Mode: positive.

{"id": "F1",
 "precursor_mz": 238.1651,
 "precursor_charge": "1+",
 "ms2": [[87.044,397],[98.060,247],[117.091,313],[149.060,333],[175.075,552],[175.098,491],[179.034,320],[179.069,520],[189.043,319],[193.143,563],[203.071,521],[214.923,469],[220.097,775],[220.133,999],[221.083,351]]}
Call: Precursor loses CH3NO to 193.143. Fragments with one fitting formula: 117.091 C6H13O2+. No confident formula. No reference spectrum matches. Elutes at 2.1 min.

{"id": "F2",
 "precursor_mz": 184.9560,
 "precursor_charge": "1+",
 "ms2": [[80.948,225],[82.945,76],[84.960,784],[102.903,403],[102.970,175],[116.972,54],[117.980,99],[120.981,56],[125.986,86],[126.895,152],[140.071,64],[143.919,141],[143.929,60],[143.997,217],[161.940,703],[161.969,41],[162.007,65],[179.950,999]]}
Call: Likely inorganic or metal-containing ion. Estimated probability 0.80. Elutes at 0.7 min.

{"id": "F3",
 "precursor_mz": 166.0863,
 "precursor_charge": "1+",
 "ms2": [[107.049,31],[120.081,349,"C8H10N+ (CH2O2 lost)"],[148.076,999,"C9H10NO+ (H2O lost)"],[166.086,500,"precursor"]]}
Call: Likely formula C9H11NO2 ([M+H]+, ion C9H12NO2+). Estimated probability 0.87. Elutes at 1.0 min.
Candidates for C9H11NO2 [M+H]+, with the chance of each: Atrolactamide, CC(O)(C(N)=O)c1ccccc1: 14%; something else: 86%

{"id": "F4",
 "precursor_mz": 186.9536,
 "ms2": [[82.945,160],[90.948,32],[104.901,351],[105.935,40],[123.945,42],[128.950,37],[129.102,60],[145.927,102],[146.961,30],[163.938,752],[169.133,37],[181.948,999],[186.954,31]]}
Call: Likely inorganic or metal-containing ion. Estimated probability 0.80. Elutes at 0.7 min.

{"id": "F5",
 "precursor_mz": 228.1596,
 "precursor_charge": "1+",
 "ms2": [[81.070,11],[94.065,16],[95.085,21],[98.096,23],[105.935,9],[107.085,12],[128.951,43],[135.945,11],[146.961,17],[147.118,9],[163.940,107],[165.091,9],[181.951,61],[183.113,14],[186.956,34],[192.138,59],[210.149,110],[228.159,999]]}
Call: The ion is C12H22NO3+. Elutes at 1.6 min.

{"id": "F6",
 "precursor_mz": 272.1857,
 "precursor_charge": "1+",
 "ms2": [[84.960,49],[87.044,274,"C4H7O2+"],[110.096,471,"C7H12N+"],[128.107,999,"C7H14NO+"],[131.070,47,"C6H11O3+"],[192.910,67],[210.921,35],[219.122,50],[220.905,40],[227.176,47],[248.901,48],[254.175,66,"C14H24NO3+ (H2O lost)"],[272.186,832,"precursor"]]}
Call: Likely formula C14H25NO4 ([M+H]+, ion C14H26NO4+). Estimated probability 0.82. Elutes at 2.3 min.
Candidates for C14H25NO4 [M+H]+, with the chance of each: CC(C)C(O)(C(=O)OC1CCN2CCCC12)C(C)O: 13%; something else: 87%

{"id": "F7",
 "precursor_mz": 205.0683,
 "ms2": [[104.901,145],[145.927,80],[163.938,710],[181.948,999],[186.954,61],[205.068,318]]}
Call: Best ion formula, uncertain: C6H14NaO6+. This ion alone may not settle the call. Much of the strong signal is not assigned to this ion. Elutes at 0.6 min.

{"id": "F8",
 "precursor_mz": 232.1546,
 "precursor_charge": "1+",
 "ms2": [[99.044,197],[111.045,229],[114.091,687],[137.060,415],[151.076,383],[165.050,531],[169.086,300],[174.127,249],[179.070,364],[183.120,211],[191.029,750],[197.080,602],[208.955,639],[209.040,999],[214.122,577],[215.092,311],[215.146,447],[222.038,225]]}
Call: The ion is C11H22NO4+. A better scan would help confirm this. Elutes at 2.3 min.

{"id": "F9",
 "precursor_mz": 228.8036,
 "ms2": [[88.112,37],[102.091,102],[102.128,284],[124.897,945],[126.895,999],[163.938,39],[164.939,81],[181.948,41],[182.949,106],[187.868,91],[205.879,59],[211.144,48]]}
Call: Likely inorganic or metal-containing ion. Estimated probability 0.80. Elutes at 0.7 min.

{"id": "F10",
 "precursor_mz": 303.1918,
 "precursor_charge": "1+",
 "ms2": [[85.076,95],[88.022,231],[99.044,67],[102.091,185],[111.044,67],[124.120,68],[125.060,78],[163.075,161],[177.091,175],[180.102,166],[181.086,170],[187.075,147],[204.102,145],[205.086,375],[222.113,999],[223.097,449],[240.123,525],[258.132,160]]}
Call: Fragments with one fitting formula: 125.060 C7H9O2+, 111.044 C6H7O2+, 102.091 C5H12NO+, 99.044 C5H7O2+, 85.076 C4H9N2+. Formula candidates: C14H27N2O5+, score 0.10. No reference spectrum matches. Elutes at 2.3 min.

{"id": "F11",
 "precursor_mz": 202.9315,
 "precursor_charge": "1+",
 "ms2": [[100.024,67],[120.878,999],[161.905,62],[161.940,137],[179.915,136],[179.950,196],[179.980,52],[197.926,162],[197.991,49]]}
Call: Likely inorganic or metal-containing ion. Estimated probability 0.80. Elutes at 0.7 min.

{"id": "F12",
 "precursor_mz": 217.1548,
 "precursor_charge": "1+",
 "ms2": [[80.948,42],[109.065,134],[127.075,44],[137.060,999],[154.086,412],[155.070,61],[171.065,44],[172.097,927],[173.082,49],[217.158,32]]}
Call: Precursor loses C2H7N to 172.097. Fragments with one fitting formula: 172.097 C8H14NO3+, 109.065 C7H9O+. Formula candidates: C10H21N2O3+, score 0.23. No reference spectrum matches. Elutes at 1.6 min.

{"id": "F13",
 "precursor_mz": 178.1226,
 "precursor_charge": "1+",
 "ms2": [[91.054,140,"C7H7+ (C4H9NO lost)"],[119.049,479,"C8H7O+ (C3H9N lost)"],[178.123,999,"precursor"]]}
Call: The ion is C11H16NO+. Estimated probability 1.00. Elutes at 1.1 min.

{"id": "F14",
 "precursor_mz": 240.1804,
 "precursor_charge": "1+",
 "ms2": [[89.060,509,"C4H9O2+"],[107.070,55,"C4H11O3+ from *OCCOCCO"],[133.086,322],[151.096,57,"C6H15O4+ from *OCCOCCOCCO"],[177.112,71,"C8H17O4+ (C2H9NO lost)"],[195.123,999,"C8H19O5+ (C2H7N lost)"]]}
Call: Likely 3,6,9,12-Tetraoxatetradecan-1-ol, CCOCCOCCOCCOCCO (C10H22O5, [M+NH4]+). Class: Organooxygen compounds. Estimated probability 0.73. Elutes at 1.7 min.
Candidates for C10H22O5 [M+NH4]+, with the chance of each: 3,6,9,12-Tetraoxatetradecan-1-ol, CCOCCOCCOCCOCCO: 73%; something else: 27%

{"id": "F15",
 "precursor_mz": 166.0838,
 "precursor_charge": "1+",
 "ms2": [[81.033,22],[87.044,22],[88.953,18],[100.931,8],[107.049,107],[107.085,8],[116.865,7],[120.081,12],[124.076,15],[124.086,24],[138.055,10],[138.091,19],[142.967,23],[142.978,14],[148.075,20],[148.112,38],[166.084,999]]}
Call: Fragments with one fitting formula: 124.086 C6H10N3+, 124.076 C7H10NO+, 87.044 C4H7O2+. No confident formula. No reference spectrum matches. Elutes at 1.8 min.

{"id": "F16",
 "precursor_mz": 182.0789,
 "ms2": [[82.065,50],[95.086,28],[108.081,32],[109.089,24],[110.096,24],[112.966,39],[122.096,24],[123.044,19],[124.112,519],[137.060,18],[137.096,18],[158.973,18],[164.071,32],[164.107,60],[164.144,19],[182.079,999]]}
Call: The ion is C7H13NNaO3+. This ion alone may not settle the call. Elutes at 2.1 min.

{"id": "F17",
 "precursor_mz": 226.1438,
 "ms2": [[87.044,65,"C4H7O2+"],[89.060,10],[90.977,7],[91.054,9,"C7H7+"],[94.065,12,"C6H8N+"],[103.039,105,"C4H7O3+"],[110.097,10,"C7H12N+"],[147.065,22],[148.112,42,"C10H14N+ (C2H6O3 lost)"],[162.128,7,"C11H16N+ (CH2O2 + H2O lost)"],[166.123,20,"C10H16NO+ (C2H4O2 lost)"],[172.112,14,"C12H14N+ (3 H2O lost)"],[180.175,11],[184.969,9],[190.123,31,"C12H16NO+ (2 H2O lost)"],[191.091,154],[208.133,92,"C12H18NO2+ (H2O lost)"],[226.144,999,"precursor"]]}
Call: Likely formula C12H19NO3 ([M+H]+, ion C12H20NO3+). Estimated probability 0.83. Elutes at 1.4 min.

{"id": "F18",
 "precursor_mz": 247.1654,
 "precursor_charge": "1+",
 "ms2": [[93.070,50,"C7H9+"],[111.080,32],[139.075,483,"C8H11O2+"],[156.102,174,"C8H14NO2+ (C3H9NO2 lost)"],[167.070,524],[184.097,999,"C9H14NO3+ (C2H9NO lost)"],[185.081,50],[202.107,112,"C9H16NO4+ (C2H7N lost)"]]}
Call: Best ion formula, uncertain: C11H23N2O4+. Estimated probability 0.79. Elutes at 2.2 min.

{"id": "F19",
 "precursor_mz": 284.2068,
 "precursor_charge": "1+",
 "ms2": [[81.034,103,"C5H5O+"],[86.941,45],[88.022,46],[89.060,617,"C4H9O2+"],[92.906,46],[99.044,65,"C5H7O2+"],[106.955,44],[121.883,54],[133.086,619,"C6H13O3+"],[151.096,54,"C6H15O4+"],[177.111,73],[203.091,45],[239.149,999,"C10H23O6+ (C2H7N lost)"],[266.102,55]]}
Call: Tentatively 3,6,9,12,15-Pentaoxaheptadecan-1-ol, CCOCCOCCOCCOCCOCCO (C12H26O6, [M+NH4]+). Class: Organooxygen compounds. Estimated probability 0.53. Elutes at 1.9 min.
Candidates for C12H26O6 [M+NH4]+, with the chance of each: 3,6,9,12,15-Pentaoxaheptadecan-1-ol, CCOCCOCCOCCOCCOCCO: 53%; something else: 47%

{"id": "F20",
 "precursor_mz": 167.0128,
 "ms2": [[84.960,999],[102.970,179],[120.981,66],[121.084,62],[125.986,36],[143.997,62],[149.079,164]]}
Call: Likely inorganic or metal-containing ion. Estimated probability 0.80. Elutes at 0.9 min.

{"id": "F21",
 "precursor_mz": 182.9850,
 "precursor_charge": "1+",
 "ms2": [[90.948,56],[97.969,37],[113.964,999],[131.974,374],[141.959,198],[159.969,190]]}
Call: Likely inorganic or metal-containing ion. Estimated probability 0.80. Elutes at 1.8 min.

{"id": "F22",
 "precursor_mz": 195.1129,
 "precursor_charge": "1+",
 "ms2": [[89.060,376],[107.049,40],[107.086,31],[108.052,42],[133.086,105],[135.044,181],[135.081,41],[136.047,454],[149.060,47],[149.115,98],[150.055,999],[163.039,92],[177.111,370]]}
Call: Precursor loses C2H7N to 150.055. Fragments with one fitting formula: 89.060 C4H9O2+. No confident formula. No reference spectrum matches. Elutes at 2.2 min.

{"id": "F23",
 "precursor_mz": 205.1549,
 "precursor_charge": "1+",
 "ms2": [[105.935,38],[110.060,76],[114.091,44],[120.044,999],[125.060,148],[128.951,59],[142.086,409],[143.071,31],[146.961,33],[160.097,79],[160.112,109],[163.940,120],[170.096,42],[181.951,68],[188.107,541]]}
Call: Best ion formula, uncertain: C9H21N2O3+. This ion alone may not settle the call. Much of the strong signal is not assigned to this ion. Elutes at 2.1 min.

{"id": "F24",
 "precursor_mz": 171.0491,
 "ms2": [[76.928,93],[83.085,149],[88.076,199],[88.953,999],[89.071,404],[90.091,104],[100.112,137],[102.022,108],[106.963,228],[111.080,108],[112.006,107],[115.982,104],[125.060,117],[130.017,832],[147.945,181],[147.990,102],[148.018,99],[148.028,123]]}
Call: Fragments with one fitting formula: 125.060 C7H9O2+, 111.080 C7H11O+, 83.085 C6H11+. No confident formula. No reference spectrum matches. Elutes at 0.6 min.

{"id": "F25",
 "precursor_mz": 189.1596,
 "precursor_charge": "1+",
 "ms2": [[81.070,999,"C6H9+"],[99.080,73,"C6H11O+ (C3H10N2O lost)"],[109.065,396],[127.075,501],[137.060,67],[144.102,751,"C7H14NO2+ (C2H7N lost)"],[145.086,556]]}
Call: Best ion formula, uncertain: C9H21N2O2+. Estimated probability 0.79. Elutes at 1.8 min.

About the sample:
Source given for the study: environmental samples
Acquired on: Q Exactive
Preparation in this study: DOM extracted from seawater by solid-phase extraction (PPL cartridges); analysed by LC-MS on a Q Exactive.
Extract: solid-phase extraction (PPL)
Material: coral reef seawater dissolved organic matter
Setting: coral reef
Method: Q Exactive LC-MS
Project: DOM - Curacao Coral Reef
